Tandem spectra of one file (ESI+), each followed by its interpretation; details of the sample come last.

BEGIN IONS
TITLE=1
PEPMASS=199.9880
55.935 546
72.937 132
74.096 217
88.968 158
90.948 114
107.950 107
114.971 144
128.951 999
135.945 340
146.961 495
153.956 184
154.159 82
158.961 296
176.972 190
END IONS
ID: Reads as inorganic or metal-containing ion. Estimated probability 0.80. Retention time: 4.0 min.

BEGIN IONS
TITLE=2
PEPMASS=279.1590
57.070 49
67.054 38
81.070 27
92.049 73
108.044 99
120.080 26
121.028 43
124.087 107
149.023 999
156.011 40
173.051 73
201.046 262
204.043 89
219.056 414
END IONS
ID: Likely Dibutyl phthalate, CCCCOC(=O)c1ccccc1C(=O)OCCCC or a close isomer (C16H22O4, [M+H]+). Estimated probability 0.76. Retention time: 4.0 min.
Peak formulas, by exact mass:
  57.070 C4H9+
  121.028 C7H5O2+ loss of C9H18O2
  149.023 C8H5O3+ loss of C8H18O
Structure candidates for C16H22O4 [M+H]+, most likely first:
  Dibutyl phthalate, CCCCOC(=O)c1ccccc1C(=O)OCCCC 0.76
  Diisobutyl phthalate, CC(C)COC(=O)c1ccccc1C(=O)OCC(C)C 0.06
  not listed 0.18

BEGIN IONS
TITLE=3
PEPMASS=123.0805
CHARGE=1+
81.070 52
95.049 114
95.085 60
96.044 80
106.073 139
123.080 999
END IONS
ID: Best ion formula, uncertain: C8H11O+. Estimated probability 0.90. Retention time: 4.1 min.
Peak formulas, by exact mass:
  81.070 C6H9+ loss of C2H2O
  95.049 C6H7O+ loss of C2H4
  95.085 C7H11+ loss of CO
  123.080 C8H11O+ (precursor)

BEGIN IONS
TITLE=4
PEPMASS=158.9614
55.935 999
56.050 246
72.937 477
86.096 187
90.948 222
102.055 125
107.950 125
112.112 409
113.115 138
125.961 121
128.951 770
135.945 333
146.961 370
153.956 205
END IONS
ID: Reads as inorganic or metal-containing ion. Estimated probability 0.80. Retention time: 4.0 min.

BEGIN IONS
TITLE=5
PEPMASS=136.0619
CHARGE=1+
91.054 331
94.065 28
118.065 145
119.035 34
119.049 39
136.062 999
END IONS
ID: Composition C5H6N5+; not identified further. Retention time: 4.0 min.

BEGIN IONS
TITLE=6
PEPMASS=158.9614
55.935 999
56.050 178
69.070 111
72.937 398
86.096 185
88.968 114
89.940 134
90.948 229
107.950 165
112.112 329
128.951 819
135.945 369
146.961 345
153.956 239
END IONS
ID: Reads as inorganic or metal-containing ion. Estimated probability 0.80. Retention time: 4.0 min.

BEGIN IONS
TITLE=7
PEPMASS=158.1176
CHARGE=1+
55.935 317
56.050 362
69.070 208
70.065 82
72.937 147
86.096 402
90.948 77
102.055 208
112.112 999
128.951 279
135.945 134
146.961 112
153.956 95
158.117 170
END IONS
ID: Ion C8H16NO2+, likely [M+H]+ of C8H15NO2; structure open. Estimated probability 0.84. Retention time: 4.0 min.
Peak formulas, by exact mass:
  56.050 C3H6N+ loss of C5H10O2
  69.070 C5H9+ loss of C3H7NO2
  70.065 C4H8N+ loss of C4H8O2
  86.096 C5H12N+ loss of C3H4O2
  102.055 C4H8NO2+ loss of C4H8
  112.112 C7H14N+ loss of CH2O2
  158.117 C8H16NO2+ (precursor)

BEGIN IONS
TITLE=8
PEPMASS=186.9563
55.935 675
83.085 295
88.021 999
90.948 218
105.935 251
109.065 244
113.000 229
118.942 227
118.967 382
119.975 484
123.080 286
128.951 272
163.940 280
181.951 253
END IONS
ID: Reads as inorganic or metal-containing ion. Estimated probability 0.80. Retention time: 4.0 min.

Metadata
Sample origin: Mus musculus
Acquired on: Q Exactive
Data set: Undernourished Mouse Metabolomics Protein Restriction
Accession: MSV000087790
